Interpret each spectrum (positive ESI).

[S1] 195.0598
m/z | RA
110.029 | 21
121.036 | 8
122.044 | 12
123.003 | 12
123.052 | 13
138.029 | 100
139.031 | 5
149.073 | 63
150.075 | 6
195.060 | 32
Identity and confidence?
Not annotated. It comes off at 2.7 min.

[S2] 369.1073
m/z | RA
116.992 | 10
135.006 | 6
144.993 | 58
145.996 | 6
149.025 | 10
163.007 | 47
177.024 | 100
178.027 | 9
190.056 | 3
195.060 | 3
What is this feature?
Ranked ion formulas (unconfirmed): C17H16F3N2O4+, score 0.19. It comes off at 1.7 min.

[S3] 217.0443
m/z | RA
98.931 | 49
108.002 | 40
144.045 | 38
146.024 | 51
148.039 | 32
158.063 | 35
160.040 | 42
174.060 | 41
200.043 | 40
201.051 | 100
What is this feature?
Reads as inorganic or metal-containing ion. A better scan would help confirm this. It comes off at 2.1 min.

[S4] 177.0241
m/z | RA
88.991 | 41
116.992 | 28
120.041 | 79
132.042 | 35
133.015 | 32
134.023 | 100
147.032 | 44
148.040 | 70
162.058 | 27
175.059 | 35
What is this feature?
Likely calcium adduct ion: CaC5H12NOCl+. It comes off at 1.8 min.

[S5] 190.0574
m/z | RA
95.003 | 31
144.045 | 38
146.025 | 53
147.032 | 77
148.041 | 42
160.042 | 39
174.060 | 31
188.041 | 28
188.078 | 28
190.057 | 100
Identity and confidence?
Unassigned. It comes off at 3.0 min.

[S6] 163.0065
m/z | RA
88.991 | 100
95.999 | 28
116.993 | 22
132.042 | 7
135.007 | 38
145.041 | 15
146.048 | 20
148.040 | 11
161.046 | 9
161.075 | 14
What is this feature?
Reads as metal adduct ion. It comes off at 1.9 min.

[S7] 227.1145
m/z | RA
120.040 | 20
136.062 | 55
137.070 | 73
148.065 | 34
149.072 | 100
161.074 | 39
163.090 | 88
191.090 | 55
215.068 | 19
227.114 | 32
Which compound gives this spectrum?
Unassigned. It comes off at 2.2 min.

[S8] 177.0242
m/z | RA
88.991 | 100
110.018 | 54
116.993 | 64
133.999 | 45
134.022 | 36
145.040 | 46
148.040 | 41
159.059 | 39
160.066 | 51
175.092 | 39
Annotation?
Likely calcium adduct ion: CaC5H12NOCl+. It comes off at 2.6 min.

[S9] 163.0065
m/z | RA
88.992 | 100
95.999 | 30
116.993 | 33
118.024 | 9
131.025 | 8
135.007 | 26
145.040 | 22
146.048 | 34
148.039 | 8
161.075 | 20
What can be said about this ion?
Reads as metal adduct ion. It comes off at 1.9 min.

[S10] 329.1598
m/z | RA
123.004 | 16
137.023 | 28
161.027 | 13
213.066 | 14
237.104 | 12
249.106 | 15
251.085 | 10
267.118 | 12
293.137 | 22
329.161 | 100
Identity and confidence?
Neutral losses: 2 H2O to 293.137. It comes off at 3.6 min.

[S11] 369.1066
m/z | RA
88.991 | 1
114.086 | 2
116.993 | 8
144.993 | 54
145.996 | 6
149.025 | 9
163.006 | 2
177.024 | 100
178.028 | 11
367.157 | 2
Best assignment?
Ranked ion formulas (unconfirmed): C17H16F3N2O4+, score 0.27. It comes off at 2.6 min.

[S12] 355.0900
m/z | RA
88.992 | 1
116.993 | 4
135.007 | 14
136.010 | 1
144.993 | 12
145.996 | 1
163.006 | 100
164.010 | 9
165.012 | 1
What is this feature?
Ranked ion formulas (unconfirmed): C16H14F3N2O4+, score 0.17. It comes off at 2.0 min.

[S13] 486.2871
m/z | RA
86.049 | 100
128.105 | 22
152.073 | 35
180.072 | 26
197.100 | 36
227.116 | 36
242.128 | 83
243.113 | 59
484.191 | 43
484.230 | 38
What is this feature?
No confident match or formula. It comes off at 3.2 min.

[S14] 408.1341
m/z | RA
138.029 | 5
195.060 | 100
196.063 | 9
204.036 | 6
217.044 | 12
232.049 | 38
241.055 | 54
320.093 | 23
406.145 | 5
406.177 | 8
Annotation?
Small ions: 138.029 C5H4N3O2+. Ranked ion formulas (unconfirmed): C17H22N5O5S+, score 0.08. It comes off at 2.1 min.

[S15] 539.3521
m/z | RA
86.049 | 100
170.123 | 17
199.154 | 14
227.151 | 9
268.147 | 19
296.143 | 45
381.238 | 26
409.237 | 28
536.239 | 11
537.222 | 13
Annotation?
No annotation. It comes off at 3.5 min.

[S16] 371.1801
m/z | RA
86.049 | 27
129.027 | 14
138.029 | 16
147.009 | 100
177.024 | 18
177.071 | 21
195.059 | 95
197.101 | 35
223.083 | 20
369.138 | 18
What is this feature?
Small ions: 138.029 C5H4N3O2+. It comes off at 2.3 min.

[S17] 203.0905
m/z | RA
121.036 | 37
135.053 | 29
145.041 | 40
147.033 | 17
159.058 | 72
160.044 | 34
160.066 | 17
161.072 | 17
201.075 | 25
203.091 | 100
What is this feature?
Unknown. It comes off at 3.9 min.

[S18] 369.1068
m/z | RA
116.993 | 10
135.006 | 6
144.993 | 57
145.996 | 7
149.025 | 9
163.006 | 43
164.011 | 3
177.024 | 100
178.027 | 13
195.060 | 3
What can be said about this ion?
Ranked ion formulas (unconfirmed): C17H16F3N2O4+, score 0.17. It comes off at 1.8 min.

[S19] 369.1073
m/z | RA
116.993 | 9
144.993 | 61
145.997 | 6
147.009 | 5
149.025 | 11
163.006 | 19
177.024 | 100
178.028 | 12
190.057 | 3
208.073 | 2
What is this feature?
Ranked ion formulas (unconfirmed): C17H16F3N2O4+, score 0.19. It comes off at 1.9 min.

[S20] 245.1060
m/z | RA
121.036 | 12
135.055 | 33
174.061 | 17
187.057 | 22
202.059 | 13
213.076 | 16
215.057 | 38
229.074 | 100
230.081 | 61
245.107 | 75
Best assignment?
Ranked ion formulas (unconfirmed): C10H18N2O3P+, score 0.12. It comes off at 3.5 min.

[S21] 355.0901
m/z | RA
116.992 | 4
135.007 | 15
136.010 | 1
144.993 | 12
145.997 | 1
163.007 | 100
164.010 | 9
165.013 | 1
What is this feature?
Ranked ion formulas (unconfirmed): C16H14F3N2O4+, score 0.17; C11H20N2O9P+, score 0.09. It comes off at 1.9 min.

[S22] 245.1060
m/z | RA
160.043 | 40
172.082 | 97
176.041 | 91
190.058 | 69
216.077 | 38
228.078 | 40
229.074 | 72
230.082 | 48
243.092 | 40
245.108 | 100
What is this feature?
Neutral losses: NH3 to 228.078. It comes off at 3.3 min.

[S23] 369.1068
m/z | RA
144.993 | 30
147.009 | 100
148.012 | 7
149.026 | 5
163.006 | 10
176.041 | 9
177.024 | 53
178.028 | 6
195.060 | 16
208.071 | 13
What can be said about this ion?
Ranked ion formulas (unconfirmed): C17H16F3N2O4+, score 0.18. It comes off at 2.0 min.

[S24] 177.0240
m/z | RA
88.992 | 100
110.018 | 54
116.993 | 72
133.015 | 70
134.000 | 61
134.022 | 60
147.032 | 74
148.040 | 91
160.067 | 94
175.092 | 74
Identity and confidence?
Likely calcium adduct ion: CaC5H12NOCl+. It comes off at 2.6 min.

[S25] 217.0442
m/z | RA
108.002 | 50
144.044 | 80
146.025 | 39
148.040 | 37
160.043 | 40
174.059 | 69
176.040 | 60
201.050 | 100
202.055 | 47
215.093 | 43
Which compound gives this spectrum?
Reads as inorganic or metal-containing ion. A better scan would help confirm this. It comes off at 2.2 min.

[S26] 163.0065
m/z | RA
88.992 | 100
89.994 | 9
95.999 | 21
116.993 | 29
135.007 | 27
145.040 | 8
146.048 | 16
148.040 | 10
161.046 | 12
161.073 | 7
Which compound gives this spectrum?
Reads as metal adduct ion. It comes off at 1.9 min.

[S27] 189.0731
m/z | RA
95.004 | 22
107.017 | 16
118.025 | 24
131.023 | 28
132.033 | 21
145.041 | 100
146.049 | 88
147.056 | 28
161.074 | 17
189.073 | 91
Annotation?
Unassigned. It comes off at 3.7 min.

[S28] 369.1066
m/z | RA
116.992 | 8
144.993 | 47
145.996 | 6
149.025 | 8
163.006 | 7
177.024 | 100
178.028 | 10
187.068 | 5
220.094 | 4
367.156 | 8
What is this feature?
Ranked ion formulas (unconfirmed): C17H16F3N2O4+, score 0.18. It comes off at 2.7 min.

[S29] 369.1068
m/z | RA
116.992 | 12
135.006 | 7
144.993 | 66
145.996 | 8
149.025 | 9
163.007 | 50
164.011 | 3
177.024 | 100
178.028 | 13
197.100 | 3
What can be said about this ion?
Ranked ion formulas (unconfirmed): C17H16F3N2O4+, score 0.19. It comes off at 1.8 min.

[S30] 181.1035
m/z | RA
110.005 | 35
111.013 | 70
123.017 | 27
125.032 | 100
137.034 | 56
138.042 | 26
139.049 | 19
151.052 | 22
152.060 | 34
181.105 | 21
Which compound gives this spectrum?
Unknown. It comes off at 3.3 min.

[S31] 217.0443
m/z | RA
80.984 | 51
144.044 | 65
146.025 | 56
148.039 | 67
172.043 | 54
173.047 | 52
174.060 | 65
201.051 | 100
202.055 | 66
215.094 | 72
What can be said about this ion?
Reads as inorganic or metal-containing ion. A better scan would help confirm this. It comes off at 2.1 min.

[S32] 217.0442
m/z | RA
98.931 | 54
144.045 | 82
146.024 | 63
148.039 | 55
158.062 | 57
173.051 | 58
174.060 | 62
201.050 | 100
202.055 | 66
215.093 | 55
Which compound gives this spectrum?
Reads as inorganic or metal-containing ion. A better scan would help confirm this. It comes off at 2.1 min.

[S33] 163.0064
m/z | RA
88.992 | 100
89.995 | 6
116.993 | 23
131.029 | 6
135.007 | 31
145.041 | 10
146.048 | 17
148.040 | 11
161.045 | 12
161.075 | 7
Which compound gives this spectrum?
Reads as metal adduct ion. It comes off at 1.8 min.

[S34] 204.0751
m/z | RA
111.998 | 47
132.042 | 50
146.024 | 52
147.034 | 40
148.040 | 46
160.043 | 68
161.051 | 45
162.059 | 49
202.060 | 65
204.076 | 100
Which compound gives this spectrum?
Likely calcium adduct ion: CaC7H18NOS+. It comes off at 3.2 min.

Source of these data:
Instrument: impact HD
Study design: Bacterial strains (Paenibacillus peoriae, Pseudomonas fluorescens and an unknown Paenibacillus) were grown on ground coffee and sampled over a time course of 0 to 7 days. Coffee without inoculum serves as a matrix control.
This injection: extract: 50% methanol in water; time: day 7; run type: medium control; material: ground coffee culture extract
Data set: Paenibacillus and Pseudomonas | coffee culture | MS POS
